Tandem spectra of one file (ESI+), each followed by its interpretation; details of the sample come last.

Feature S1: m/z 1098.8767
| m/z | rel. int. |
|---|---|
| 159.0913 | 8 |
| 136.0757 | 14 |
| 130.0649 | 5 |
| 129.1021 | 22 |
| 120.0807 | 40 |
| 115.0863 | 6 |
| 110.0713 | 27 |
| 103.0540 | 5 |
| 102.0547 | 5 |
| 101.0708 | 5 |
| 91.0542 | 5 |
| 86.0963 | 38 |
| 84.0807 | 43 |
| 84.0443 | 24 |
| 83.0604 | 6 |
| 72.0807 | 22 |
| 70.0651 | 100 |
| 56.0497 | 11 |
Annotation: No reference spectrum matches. No formula scored well. By mass alone: 159.0913 C10H11N2+, 136.0757 C8H10NO+, 130.0649 C9H8N+, 115.0863 C5H11N2O+, 110.0713 C5H8N3+, 103.0540 C8H7+, 101.0708 C4H9N2O+, 91.0542 C7H7+, 86.0963 C5H12N+, 84.0807 C5H10N+, 84.0443 C4H6NO+, 83.0604 C4H7N2+, 72.0807 C4H10N+, 70.0651 C4H8N+, 56.0497 C3H6N+. Possible markers: 110.0713 (histidine immonium), 86.0963 (leucine or isoleucine immonium), 84.0807 (lysine or pipecolate immonium). It comes off at 316 s.

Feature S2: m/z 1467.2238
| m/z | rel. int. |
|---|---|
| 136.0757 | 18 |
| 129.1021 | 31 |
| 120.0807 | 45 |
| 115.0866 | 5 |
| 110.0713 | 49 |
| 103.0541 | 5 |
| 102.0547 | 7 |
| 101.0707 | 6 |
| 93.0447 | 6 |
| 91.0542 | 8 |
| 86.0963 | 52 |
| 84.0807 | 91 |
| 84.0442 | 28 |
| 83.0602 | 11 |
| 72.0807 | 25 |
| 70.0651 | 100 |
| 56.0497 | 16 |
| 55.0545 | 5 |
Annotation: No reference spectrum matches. No formula scored well. By mass alone: 136.0757 C8H10NO+, 115.0866 C5H11N2O+, 110.0713 C5H8N3+, 103.0541 C8H7+, 102.0547 C4H8NO2+, 101.0707 C4H9N2O+, 93.0447 C5H5N2+, 91.0542 C7H7+, 86.0963 C5H12N+, 84.0807 C5H10N+, 84.0442 C4H6NO+, 83.0602 C4H7N2+, 72.0807 C4H10N+, 70.0651 C4H8N+, 56.0497 C3H6N+, 55.0545 C4H7+. Possible markers: 136.0757 (tyrosine immonium), 110.0713 (histidine immonium), 86.0963 (leucine or isoleucine immonium). It comes off at 316 s.

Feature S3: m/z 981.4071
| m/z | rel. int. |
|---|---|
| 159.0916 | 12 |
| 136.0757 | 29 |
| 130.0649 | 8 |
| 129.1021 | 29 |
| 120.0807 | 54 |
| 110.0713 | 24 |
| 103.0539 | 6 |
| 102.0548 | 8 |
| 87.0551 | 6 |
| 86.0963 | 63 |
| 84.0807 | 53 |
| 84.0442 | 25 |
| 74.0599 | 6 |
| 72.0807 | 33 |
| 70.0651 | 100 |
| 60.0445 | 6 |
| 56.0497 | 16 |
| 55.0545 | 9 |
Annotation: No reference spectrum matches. No formula scored well. By mass alone: 159.0916 C10H11N2+, 136.0757 C8H10NO+, 130.0649 C9H8N+, 110.0713 C5H8N3+, 103.0539 C8H7+, 102.0548 C4H8NO2+, 87.0551 C3H7N2O+, 86.0963 C5H12N+, 84.0807 C5H10N+, 84.0442 C4H6NO+, 74.0599 C3H8NO+, 72.0807 C4H10N+, 70.0651 C4H8N+, 60.0445 C2H6NO+, 56.0497 C3H6N+, 55.0545 C4H7+. Possible markers: 136.0757 (tyrosine immonium), 110.0713 (histidine immonium), 86.0963 (leucine or isoleucine immonium). It comes off at 316 s.

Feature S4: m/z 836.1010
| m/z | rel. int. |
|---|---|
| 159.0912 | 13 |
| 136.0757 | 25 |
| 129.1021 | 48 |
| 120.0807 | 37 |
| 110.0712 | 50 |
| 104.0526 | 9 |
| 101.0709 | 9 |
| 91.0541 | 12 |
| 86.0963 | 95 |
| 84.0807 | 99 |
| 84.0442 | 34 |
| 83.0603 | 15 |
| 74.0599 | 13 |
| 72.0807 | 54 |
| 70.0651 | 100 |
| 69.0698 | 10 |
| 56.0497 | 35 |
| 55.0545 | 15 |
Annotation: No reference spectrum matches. No formula scored well. By mass alone: 159.0912 C10H11N2+, 136.0757 C8H10NO+, 110.0712 C5H8N3+, 101.0709 C4H9N2O+, 91.0541 C7H7+, 86.0963 C5H12N+, 84.0807 C5H10N+, 84.0442 C4H6NO+, 83.0603 C4H7N2+, 74.0599 C3H8NO+, 72.0807 C4H10N+, 70.0651 C4H8N+, 69.0698 C5H9+, 56.0497 C3H6N+, 55.0545 C4H7+. Possible markers: 136.0757 (tyrosine immonium), 110.0712 (histidine immonium), 86.0963 (leucine or isoleucine immonium). It comes off at 315 s.

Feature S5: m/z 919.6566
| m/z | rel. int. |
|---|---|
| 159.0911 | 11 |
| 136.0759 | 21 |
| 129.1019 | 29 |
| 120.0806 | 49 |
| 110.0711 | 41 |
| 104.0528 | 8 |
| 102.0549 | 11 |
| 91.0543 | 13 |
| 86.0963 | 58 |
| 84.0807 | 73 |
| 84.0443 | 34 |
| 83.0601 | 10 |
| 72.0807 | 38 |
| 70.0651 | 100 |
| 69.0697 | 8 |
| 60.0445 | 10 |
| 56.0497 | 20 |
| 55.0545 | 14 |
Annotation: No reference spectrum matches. No formula scored well. By mass alone: 159.0911 C10H11N2+, 136.0759 C8H10NO+, 110.0711 C5H8N3+, 102.0549 C4H8NO2+, 91.0543 C7H7+, 86.0963 C5H12N+, 84.0807 C5H10N+, 84.0443 C4H6NO+, 83.0601 C4H7N2+, 72.0807 C4H10N+, 70.0651 C4H8N+, 69.0697 C5H9+, 60.0445 C2H6NO+, 56.0497 C3H6N+, 55.0545 C4H7+. Possible markers: 136.0759 (tyrosine immonium), 110.0711 (histidine immonium), 86.0963 (leucine or isoleucine immonium). It comes off at 315 s.

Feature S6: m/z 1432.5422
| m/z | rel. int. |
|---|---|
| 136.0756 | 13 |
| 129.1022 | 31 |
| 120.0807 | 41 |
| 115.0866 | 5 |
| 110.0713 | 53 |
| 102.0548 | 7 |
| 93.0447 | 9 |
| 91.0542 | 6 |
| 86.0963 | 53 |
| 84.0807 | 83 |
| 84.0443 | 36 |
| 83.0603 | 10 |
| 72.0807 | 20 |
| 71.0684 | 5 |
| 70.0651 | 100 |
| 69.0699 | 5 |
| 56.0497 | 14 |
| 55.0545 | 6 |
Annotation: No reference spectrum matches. No formula scored well. By mass alone: 136.0756 C8H10NO+, 115.0866 C5H11N2O+, 110.0713 C5H8N3+, 102.0548 C4H8NO2+, 93.0447 C5H5N2+, 91.0542 C7H7+, 86.0963 C5H12N+, 84.0807 C5H10N+, 84.0443 C4H6NO+, 83.0603 C4H7N2+, 72.0807 C4H10N+, 70.0651 C4H8N+, 69.0699 C5H9+, 56.0497 C3H6N+, 55.0545 C4H7+. Possible markers: 110.0713 (histidine immonium), 86.0963 (leucine or isoleucine immonium), 84.0807 (lysine or pipecolate immonium). It comes off at 316 s.

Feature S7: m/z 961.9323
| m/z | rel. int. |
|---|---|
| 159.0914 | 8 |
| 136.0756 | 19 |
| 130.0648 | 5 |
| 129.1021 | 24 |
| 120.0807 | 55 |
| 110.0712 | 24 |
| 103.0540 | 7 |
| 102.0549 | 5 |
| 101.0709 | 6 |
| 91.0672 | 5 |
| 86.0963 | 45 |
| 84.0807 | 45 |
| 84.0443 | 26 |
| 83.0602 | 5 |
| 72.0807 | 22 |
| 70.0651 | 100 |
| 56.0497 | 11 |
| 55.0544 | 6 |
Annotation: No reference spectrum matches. No formula scored well. By mass alone: 159.0914 C10H11N2+, 136.0756 C8H10NO+, 130.0648 C9H8N+, 110.0712 C5H8N3+, 103.0540 C8H7+, 102.0549 C4H8NO2+, 101.0709 C4H9N2O+, 86.0963 C5H12N+, 84.0807 C5H10N+, 84.0443 C4H6NO+, 83.0602 C4H7N2+, 72.0807 C4H10N+, 70.0651 C4H8N+, 56.0497 C3H6N+, 55.0544 C4H7+. Possible markers: 136.0756 (tyrosine immonium), 110.0712 (histidine immonium), 86.0963 (leucine or isoleucine immonium). It comes off at 316 s.

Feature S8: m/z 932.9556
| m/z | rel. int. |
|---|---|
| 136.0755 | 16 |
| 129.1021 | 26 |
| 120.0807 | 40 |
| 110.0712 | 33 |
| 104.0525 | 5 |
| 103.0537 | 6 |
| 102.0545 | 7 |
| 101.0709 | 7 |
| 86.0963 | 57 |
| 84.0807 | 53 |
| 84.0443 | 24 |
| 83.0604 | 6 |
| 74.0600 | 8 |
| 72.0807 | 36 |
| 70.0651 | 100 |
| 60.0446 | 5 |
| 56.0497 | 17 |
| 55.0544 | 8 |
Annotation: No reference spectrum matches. No formula scored well. By mass alone: 136.0755 C8H10NO+, 110.0712 C5H8N3+, 103.0537 C8H7+, 102.0545 C4H8NO2+, 101.0709 C4H9N2O+, 86.0963 C5H12N+, 84.0807 C5H10N+, 84.0443 C4H6NO+, 83.0604 C4H7N2+, 74.0600 C3H8NO+, 72.0807 C4H10N+, 70.0651 C4H8N+, 60.0446 C2H6NO+, 56.0497 C3H6N+, 55.0544 C4H7+. Possible markers: 136.0755 (tyrosine immonium), 110.0712 (histidine immonium), 86.0963 (leucine or isoleucine immonium). It comes off at 315 s.

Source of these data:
Species: Mus musculus
Mass spectrometer: Q Exactive
Sample metadata: material: liver; extract: 70% methanol
Data set: BAAT knockout mouse metabolome
Keywords: Mouse, bile acid, BAAT
